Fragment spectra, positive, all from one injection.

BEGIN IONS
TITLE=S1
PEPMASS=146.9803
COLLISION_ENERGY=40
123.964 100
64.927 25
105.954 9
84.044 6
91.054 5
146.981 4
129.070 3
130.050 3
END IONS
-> Reads as inorganic or metal-containing ion. Eluted at 327 s.

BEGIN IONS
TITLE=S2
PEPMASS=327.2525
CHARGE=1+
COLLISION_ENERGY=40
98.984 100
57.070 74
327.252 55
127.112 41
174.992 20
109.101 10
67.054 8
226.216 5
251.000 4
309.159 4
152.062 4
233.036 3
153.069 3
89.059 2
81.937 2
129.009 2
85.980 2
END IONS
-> Ion formula C19H35O4+; adduct and structure open. Possibly formed in the source. Eluted at 333 s.
Assigned peaks: 57.070: C4H9+; 67.054: C5H7+; 109.101: C8H13+; 127.112: C8H15O+; 327.252: C19H35O4+ precursor

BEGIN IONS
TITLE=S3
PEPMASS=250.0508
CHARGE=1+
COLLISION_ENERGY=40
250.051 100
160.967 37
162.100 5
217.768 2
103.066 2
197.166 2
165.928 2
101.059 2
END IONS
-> Tentatively C[N+](C)(CCO)CCCS(=O)(=O)[O-] (C7H17NO4S, [M+K]+). Another ion of the same compound would help confirm this. Eluted at 323 s.
Assigned peaks: 101.059: C5H9O2+ loss of C2H8KNO2S; 160.967: C3H6KO3S+ loss of C4H11NO; 250.051: C7H17KNO4S+ precursor

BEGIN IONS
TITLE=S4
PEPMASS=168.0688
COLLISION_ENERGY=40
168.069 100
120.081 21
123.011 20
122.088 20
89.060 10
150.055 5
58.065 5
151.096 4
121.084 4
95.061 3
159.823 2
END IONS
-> Tentative composition C5H14NO3S+. This spectrum alone may not be enough to confirm it. Eluted at 322 s.

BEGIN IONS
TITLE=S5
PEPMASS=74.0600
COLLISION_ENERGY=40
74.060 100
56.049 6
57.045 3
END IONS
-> Likely formula C3H7NO ([M+H]+, ion C3H8NO+). The spectrum may be mixed. Eluted at 320 s.
Assigned peaks: 56.049: C3H6N+ loss of H2O; 74.060: C3H8NO+ precursor
Candidates for C3H7NO [M+H]+, with the chance of each: N-Methylacetamide, CNC(C)=O: 9%; Dimethylformamide, CN(C)C=O: 8%; Oxazolidine, C1COCN1: 5%; Acetone oxime, CC(C)=NO: 5%; Propanamide, CCC(N)=O: 4%; not listed: 69%

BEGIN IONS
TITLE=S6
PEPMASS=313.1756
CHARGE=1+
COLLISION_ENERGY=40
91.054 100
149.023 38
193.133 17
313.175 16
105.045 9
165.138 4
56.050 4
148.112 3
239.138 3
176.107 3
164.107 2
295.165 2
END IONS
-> Candidate ion formulas, none certain: C15H25N2O5+ (92% of fragment height). If right, neutral C15H24N2O5, [M+H]+. Under C15H25N2O5+: peaks explained: 193.133 C11H17N2O+, 165.138 C10H17N2+, 149.023 C8H5O3+, 105.045 C6H5N2+, 91.054 C7H7+, 56.050 C3H6N+. The spectrum may be mixed. Eluted at 324 s.

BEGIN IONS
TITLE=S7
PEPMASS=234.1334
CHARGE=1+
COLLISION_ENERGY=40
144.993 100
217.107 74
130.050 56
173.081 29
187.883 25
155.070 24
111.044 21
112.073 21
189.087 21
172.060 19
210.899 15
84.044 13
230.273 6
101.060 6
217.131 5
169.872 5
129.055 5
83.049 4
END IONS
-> Tentative composition C10H20NO5+. The spectrum may be mixed. Eluted at 325 s.
Assigned peaks: 83.049: C5H7O+ loss of C5H13NO4; 101.060: C5H9O2+ loss of C5H11NO3; 111.044: C6H7O2+ loss of C4H13NO3; 129.055: C6H9O3+ loss of C4H11NO2; 155.070: C8H11O3+ loss of C2H9NO2; 172.060: C7H10NO4+ loss of C3H10O; 173.081: C8H13O4+ loss of C2H7NO; 217.107: C10H17O5+ loss of NH3

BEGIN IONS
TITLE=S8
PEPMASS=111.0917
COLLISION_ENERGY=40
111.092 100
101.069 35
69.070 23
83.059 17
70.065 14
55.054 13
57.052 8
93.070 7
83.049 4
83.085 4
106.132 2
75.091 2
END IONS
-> Ion formula C6H11N2+; adduct and structure open. Possibly formed in the source. The spectrum may be mixed. Eluted at 321 s.

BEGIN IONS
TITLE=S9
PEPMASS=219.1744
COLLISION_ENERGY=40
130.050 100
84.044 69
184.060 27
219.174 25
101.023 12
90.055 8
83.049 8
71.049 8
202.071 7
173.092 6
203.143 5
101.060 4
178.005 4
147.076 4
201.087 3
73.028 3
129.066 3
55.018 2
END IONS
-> Tentative composition C15H23O+. This spectrum alone may not be enough to confirm it. Much of the strong signal is not assigned to this ion. The spectrum may be mixed. Eluted at 318 s.

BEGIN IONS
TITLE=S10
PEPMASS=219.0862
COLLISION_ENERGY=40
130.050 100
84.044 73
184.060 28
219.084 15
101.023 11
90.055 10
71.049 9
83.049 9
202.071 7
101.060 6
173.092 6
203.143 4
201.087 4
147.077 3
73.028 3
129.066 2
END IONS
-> Ion formula C9H15O6+; adduct and structure open. Another ion of the same compound would help confirm this. Much of the strong signal is not assigned to this ion. The spectrum may be mixed. Eluted at 324 s.

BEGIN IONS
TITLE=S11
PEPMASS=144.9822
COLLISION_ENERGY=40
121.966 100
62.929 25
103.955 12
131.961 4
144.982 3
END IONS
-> Reads as inorganic or metal-containing ion. Eluted at 332 s.

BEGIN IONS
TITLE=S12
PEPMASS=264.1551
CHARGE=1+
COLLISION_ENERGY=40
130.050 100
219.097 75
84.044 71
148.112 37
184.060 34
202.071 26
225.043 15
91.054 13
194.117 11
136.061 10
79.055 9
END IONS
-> Likely formula C10H18N2O5 ([M+NH4]+, ion C10H22N3O5+). Eluted at 328 s.
Assigned peaks: 79.055: C6H7+ loss of C4H15N3O5; 84.044: C4H6NO+ loss of C6H16N2O4; 91.054: C7H7+ loss of C3H15N3O5; 130.050: C5H8NO3+ loss of C5H14N2O2; 219.097: C8H15N2O5+ loss of C2H7N

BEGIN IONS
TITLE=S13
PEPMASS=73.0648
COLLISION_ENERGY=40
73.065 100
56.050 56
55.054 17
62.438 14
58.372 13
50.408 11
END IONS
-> Likely formula C4H8O ([M+H]+, ion C4H9O+). Eluted at 333 s.

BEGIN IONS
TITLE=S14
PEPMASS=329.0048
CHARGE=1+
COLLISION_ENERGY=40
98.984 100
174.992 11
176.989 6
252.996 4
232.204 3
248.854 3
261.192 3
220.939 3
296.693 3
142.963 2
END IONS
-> Candidate ion formulas, none certain: C6H11N4O8P2+ (70% of fragment height). Eluted at 325 s.

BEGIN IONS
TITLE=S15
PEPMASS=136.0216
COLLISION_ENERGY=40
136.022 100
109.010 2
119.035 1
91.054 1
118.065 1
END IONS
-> Tentative composition C7H6NS+. Eluted at 333 s.

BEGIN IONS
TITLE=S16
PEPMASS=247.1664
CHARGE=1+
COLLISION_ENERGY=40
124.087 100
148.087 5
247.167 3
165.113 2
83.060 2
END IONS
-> Tentative composition C12H19N6+. Eluted at 317 s.
Assigned peaks: 124.087: C6H10N3+ loss of C6H9N3; 148.087: C8H10N3+ loss of C4H9N3; 247.167: C12H19N6+ precursor

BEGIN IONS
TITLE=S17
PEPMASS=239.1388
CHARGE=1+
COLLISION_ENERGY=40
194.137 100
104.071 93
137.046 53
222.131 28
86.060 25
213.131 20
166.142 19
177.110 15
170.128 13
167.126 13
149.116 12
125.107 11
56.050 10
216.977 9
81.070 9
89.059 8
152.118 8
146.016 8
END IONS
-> By mass alone: 170.128 C8H16N3O+, 125.107 C7H13N2+, 104.071 C4H10NO2+, 89.059 C4H9O2+, 86.060 C4H8NO+, 81.070 C6H9+, 56.050 C3H6N+. Eluted at 319 s.

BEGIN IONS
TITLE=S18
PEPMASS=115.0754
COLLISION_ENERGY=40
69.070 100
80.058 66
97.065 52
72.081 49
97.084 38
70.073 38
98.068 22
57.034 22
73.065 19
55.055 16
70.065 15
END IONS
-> Precursor loses H2O to 97.065, CH2O2 to 69.070. By mass alone: 97.065 C6H9O+, 73.065 C4H9O+, 70.065 C4H8N+, 69.070 C5H9+, 57.034 C3H5O+, 55.055 C4H7+. The spectrum may be mixed. Eluted at 322 s.

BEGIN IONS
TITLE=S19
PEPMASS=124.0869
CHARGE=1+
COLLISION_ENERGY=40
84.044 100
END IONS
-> Tentative composition C6H10N3+. A better scan would help confirm this. Much of the strong signal is not assigned to this ion. Eluted at 318 s.

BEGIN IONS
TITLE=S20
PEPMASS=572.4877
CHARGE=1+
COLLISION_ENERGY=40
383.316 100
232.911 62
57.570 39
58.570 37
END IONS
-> Ion formula C33H66NO6+; adduct and structure open. A better scan would help confirm this. Much of the strong signal is not assigned to this ion. Eluted at 317 s.

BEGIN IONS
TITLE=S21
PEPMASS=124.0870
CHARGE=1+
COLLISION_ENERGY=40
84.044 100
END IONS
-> Tentative composition C6H10N3+. Much of the strong signal is not assigned to this ion. Eluted at 329 s.

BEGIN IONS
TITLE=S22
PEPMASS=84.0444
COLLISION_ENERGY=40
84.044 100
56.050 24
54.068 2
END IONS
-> Likely formula C4H5NO ([M+H]+, ion C4H6NO+). Eluted at 328 s.
Assigned peaks: 56.050: C3H6N+ loss of CO; 84.044: C4H6NO+ precursor

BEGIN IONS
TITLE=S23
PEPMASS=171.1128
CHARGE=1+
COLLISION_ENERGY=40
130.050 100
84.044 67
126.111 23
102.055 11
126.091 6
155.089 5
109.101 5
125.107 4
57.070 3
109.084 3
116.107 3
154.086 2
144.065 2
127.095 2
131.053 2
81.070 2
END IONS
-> Ion formula C8H15N2O2+; adduct and structure open. Much of the strong signal is not assigned to this ion. Eluted at 334 s.

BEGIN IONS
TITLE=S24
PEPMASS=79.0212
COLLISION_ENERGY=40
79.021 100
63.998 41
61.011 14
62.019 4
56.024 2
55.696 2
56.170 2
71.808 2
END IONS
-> Likely Dimethyl sulfoxide, C[S+](C)[O-] or a close isomer (C2H6OS, [M+H]+). Eluted at 326 s.
Assigned peaks: 61.011: C2H5S+ loss of H2O; 79.021: C2H7OS+ precursor
Candidates for C2H6OS [M+H]+, with the chance of each: Dimethyl sulfoxide, C[S+](C)[O-]: 45%; not listed: 55%

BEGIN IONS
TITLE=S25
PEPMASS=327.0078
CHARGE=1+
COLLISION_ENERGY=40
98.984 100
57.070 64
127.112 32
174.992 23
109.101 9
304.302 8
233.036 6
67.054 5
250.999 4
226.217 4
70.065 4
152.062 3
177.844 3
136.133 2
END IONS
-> Tentative composition C9H19Cl3O4P+. The spectrum may be mixed. Eluted at 323 s.
Assigned peaks: 57.070: C4H9+; 67.054: C5H7+; 109.101: C8H13+; 127.112: C8H15O+ loss of CH4Cl3O3P; 250.999: C6H14Cl2O4P+ loss of C3H5Cl

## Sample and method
Instrument: Thermo Q Exactive HF-X Orbitrap
Study design: Untargeted metabolomics of mouse cortex and hippocampus compares normal daily sleep, rebound sleep after gentle sleep deprivation, and sickness sleep after LPS injection. All samples were collected at the same time of day to remove circadian effects.
Run type: pooled QC
Method: data-dependent MS/MS, positive mode
Sample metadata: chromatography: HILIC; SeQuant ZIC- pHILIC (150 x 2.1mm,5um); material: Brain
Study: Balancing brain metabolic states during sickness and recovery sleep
